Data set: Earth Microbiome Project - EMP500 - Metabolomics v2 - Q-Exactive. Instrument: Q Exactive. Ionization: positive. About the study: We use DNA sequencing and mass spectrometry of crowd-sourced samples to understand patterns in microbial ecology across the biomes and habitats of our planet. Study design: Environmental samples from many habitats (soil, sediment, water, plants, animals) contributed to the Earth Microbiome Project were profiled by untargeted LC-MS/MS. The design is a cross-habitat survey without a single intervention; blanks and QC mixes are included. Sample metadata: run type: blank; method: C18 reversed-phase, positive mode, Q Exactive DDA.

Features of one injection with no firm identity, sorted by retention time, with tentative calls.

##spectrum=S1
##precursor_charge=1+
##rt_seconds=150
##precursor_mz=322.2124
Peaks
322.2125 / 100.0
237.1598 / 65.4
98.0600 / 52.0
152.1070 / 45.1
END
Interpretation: Likely formula C17H27N3O3 ([M+H]+, ion C17H28N3O3+).
Peak formulas, by exact mass: 98.0600 = C5H8NO+ | 152.1070 = C9H14NO+ | 237.1598 = C13H21N2O2+ loss of C4H7NO | 322.2125 = precursor

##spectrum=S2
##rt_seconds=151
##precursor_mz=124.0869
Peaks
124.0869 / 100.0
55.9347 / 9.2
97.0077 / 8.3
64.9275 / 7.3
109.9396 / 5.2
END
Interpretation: Likely formula C6H9N3 ([M+H]+, ion C6H10N3+).

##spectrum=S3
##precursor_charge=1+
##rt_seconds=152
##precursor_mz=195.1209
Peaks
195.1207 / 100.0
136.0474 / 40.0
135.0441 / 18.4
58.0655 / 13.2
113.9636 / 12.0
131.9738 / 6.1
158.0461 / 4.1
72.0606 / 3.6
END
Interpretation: Best ion formula, uncertain: C11H16NO2+. The selected precursor is its M+1 isotope peak.

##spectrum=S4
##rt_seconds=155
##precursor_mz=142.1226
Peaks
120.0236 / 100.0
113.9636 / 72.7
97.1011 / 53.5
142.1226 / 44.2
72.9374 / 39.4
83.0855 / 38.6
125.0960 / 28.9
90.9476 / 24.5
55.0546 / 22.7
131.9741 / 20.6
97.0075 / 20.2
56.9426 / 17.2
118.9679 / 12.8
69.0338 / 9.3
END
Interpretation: Ion formula C8H16NO+; adduct and structure open. This scan alone may not settle the call. Some main peaks are unassigned, so the spectrum may be mixed.

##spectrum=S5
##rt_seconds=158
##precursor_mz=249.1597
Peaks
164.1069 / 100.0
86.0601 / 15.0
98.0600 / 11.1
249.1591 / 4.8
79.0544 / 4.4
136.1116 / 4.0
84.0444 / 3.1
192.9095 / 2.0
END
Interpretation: Likely formula C14H20N2O2 ([M+H]+, ion C14H21N2O2+).
Peak formulas, by exact mass: 79.0544 = C6H7+ | 86.0601 = C4H8NO+ | 98.0600 = C5H8NO+ | 136.1116 = C9H14N+ | 164.1069 = C10H14NO+ loss of C4H7NO | 249.1591 = precursor

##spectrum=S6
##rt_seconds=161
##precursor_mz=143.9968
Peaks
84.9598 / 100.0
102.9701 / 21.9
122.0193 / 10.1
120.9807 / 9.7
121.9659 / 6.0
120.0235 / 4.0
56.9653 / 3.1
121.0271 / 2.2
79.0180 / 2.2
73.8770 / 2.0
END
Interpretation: Reads as inorganic or metal-containing ion.

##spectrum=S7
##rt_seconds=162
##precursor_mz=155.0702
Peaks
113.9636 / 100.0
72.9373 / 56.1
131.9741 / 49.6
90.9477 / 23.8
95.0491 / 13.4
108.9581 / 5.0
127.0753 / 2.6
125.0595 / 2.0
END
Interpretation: Ion formula C8H11O3+; adduct and structure open. Some main peaks are unassigned, so the spectrum may be mixed.

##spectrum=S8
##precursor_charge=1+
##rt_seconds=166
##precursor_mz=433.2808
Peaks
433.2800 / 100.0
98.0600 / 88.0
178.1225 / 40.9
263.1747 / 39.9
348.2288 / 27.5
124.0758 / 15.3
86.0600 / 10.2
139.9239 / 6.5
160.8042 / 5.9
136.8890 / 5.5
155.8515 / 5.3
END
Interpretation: Likely O=C1CCCN1CCC(CC(CCN1CCCC1=O)N1CCCC1=O)N1CCCC1=O (C23H36N4O4, [M+H]+).
Peak formulas, by exact mass: 86.0600 = C4H8NO+ (piece *N1CCCC1=O) | 98.0600 = C5H8NO+ (piece *CN1CCCC1=O) | 124.0758 = C7H10NO+ | 178.1225 = C11H16NO+ | 263.1747 = C15H23N2O2+ | 348.2288 = C19H30N3O3+ loss of C4H7NO | 433.2800 = precursor
Possible structures for C23H36N4O4 [M+H]+ (probability): O=C1CCCN1CCC(CC(CCN1CCCC1=O)N1CCCC1=O)N1CCCC1=O 0.70 | not listed 0.30

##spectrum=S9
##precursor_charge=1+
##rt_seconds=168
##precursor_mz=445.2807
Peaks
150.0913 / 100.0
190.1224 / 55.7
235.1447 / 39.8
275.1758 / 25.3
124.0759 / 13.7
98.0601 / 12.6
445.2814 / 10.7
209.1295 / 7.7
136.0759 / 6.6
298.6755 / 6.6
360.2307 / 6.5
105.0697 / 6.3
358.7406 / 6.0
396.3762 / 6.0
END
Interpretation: Fragments with one fitting formula: 150.0913 C9H12NO+, 136.0759 C8H10NO+, 124.0759 C7H10NO+, 105.0697 C8H9+, 98.0601 C5H8NO+. Ranked ion formulas (unconfirmed): C24H37N4O4+ 0.27.

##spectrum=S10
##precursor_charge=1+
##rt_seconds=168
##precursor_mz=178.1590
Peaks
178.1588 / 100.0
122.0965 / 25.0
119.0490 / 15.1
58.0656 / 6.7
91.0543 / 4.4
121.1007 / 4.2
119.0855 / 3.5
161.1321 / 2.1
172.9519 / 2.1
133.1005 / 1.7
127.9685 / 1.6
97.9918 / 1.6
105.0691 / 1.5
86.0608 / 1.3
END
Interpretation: Likely formula C12H19N ([M+H]+, ion C12H20N+).
Peak formulas, by exact mass: 58.0656 = C3H8N+ | 91.0543 = C7H7+ loss of C5H13N | 105.0691 = C8H9+ loss of C4H11N | 119.0855 = C9H11+ loss of C3H9N | 121.1007 = C9H13+ loss of C3H7N | 122.0965 = C8H12N+ loss of C4H8 | 133.1005 = C10H13+ loss of C2H7N | 161.1321 = C12H17+ loss of NH3 | 178.1588 = precursor

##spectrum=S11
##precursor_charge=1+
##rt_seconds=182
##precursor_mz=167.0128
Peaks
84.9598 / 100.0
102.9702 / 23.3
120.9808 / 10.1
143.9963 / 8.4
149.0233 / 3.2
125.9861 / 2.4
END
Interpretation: Reads as inorganic or metal-containing ion.

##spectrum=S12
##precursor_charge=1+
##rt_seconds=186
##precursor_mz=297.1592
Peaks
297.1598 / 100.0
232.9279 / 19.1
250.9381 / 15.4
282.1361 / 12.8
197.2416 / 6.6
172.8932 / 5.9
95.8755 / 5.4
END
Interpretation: Best ion formula, uncertain: C18H21N2O2+. This scan alone may not settle the call.

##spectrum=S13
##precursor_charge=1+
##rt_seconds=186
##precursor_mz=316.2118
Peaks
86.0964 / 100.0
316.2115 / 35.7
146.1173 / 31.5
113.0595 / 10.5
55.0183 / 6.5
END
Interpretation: Likely formula C16H29NO5 ([M+H]+, ion C16H30NO5+). This scan alone may not settle the call.
Peak formulas, by exact mass: 55.0183 = C3H3O+ | 86.0964 = C5H12N+ | 113.0595 = C6H9O2+ | 146.1173 = C7H16NO2+ | 316.2115 = precursor
Possible structures for C16H29NO5 [M+H]+ (probability): CC(C)CC(NC(=O)CCCCCCCCC(=O)O)C(=O)O (in silico) 0.08 | CCC(C)C(NC(=O)CCCCCCCCC(=O)O)C(=O)O (in silico) 0.04 | not listed 0.88

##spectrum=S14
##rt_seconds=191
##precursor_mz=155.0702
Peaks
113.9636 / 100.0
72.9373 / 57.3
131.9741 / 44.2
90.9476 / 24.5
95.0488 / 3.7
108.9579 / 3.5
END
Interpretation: Ion formula C8H11O3+; adduct and structure open. Some main peaks are unassigned, so the spectrum may be mixed.

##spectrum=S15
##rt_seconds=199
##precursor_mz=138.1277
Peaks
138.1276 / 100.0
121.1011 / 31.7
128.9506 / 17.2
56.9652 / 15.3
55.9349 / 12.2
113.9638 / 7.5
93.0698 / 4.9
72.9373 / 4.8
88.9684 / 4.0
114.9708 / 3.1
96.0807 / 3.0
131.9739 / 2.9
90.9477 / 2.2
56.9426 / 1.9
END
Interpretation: Ion formula C9H16N+; adduct and structure open. This ion alone may not settle the call.

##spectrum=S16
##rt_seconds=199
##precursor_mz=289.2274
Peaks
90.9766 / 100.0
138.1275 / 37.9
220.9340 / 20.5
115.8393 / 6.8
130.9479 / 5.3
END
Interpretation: Best ion formula, uncertain: C18H29N2O+. Some main peaks are unassigned, so the spectrum may be mixed.

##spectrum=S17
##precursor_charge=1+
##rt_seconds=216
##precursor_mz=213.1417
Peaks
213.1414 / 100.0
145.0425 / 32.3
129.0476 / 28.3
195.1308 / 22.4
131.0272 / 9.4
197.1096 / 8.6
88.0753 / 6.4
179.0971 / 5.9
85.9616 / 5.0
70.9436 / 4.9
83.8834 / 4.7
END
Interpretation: Losses from the precursor: H2O to 195.1308.

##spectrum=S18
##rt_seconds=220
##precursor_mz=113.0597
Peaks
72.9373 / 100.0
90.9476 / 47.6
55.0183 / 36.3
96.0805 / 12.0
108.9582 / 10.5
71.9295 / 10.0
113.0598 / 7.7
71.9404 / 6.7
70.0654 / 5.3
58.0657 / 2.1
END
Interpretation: Ion formula C6H9O2+; adduct and structure open. This scan alone may not settle the call. Some main peaks are unassigned, so the spectrum may be mixed.

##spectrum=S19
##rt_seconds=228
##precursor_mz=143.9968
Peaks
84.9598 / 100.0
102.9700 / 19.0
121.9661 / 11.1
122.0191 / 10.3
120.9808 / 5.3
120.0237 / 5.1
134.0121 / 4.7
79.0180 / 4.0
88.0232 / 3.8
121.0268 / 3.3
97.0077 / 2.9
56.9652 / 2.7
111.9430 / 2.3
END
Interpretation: Reads as inorganic or metal-containing ion.

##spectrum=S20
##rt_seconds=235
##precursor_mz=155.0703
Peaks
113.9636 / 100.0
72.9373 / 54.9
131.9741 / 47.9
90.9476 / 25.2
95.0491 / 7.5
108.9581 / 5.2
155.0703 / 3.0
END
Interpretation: Ion formula C8H11O3+; adduct and structure open. Some main peaks are unassigned, so the spectrum may be mixed.

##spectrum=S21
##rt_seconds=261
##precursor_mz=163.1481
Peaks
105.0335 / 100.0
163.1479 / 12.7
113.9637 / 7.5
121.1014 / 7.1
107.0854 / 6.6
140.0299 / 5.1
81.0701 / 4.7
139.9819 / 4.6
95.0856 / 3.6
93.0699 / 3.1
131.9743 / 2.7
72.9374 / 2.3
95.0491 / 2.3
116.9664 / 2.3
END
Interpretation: Ion formula C12H19+; adduct and structure open. May be an in-source fragment. Some main peaks are unassigned, so the spectrum may be mixed.

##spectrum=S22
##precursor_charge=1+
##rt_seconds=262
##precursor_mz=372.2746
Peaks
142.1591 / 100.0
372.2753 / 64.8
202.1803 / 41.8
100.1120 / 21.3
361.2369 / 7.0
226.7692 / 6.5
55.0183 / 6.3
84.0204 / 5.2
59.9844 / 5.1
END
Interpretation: Best ion formula, uncertain: C20H38NO5+.
Peak formulas, by exact mass: 55.0183 = C3H3O+ | 100.1120 = C6H14N+ | 142.1591 = C9H20N+ | 202.1803 = C11H24NO2+ | 372.2753 = precursor

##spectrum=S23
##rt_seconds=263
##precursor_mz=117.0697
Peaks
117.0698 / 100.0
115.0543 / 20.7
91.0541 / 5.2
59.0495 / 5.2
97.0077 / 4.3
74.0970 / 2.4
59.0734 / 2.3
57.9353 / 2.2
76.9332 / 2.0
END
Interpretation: Ion formula C9H9+; adduct and structure open. This scan alone may not settle the call.

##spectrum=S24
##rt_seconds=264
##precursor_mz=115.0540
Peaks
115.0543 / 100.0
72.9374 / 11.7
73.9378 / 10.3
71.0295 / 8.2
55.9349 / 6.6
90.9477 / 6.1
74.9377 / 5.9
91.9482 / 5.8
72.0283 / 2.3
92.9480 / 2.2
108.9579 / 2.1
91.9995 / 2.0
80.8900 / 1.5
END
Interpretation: Reads as inorganic or metal-containing ion. This scan alone may not settle the call.

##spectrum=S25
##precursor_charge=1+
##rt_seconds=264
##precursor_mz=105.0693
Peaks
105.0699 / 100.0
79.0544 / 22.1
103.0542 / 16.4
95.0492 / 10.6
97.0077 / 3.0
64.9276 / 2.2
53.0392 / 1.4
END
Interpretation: Ion formula C8H9+; adduct and structure open.

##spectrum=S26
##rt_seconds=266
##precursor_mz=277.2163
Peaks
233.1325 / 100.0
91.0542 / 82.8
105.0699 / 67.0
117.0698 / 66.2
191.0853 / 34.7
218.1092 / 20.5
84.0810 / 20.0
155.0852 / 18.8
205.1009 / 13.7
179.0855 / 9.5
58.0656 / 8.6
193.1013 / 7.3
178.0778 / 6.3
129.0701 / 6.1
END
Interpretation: Fragments with one fitting formula: 117.0698 C9H9+, 105.0699 C8H9+, 91.0542 C7H7+, 84.0810 C5H10N+, 58.0656 C3H8N+. Often a marker: 91.0542 (benzyl or tropylium), 84.0810 (lysine or pipecolate immonium); isomers are possible.

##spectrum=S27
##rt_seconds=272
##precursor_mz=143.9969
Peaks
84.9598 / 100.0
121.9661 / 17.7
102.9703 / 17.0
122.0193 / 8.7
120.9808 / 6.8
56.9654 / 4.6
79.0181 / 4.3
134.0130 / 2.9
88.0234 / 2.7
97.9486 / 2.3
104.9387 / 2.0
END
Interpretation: Reads as inorganic or metal-containing ion.

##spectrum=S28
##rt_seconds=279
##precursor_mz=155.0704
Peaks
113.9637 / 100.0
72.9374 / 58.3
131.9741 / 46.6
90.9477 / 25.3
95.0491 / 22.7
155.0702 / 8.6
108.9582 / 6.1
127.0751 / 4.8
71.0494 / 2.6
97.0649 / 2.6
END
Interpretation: Ion formula C8H11O3+; adduct and structure open. Some main peaks are unassigned, so the spectrum may be mixed.

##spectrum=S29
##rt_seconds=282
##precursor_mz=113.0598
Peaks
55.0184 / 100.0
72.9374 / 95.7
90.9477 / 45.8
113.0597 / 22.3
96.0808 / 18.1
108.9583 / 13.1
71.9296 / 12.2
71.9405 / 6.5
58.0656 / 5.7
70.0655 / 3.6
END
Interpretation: Ion formula C6H9O2+; adduct and structure open. This scan alone may not settle the call. Some main peaks are unassigned, so the spectrum may be mixed.
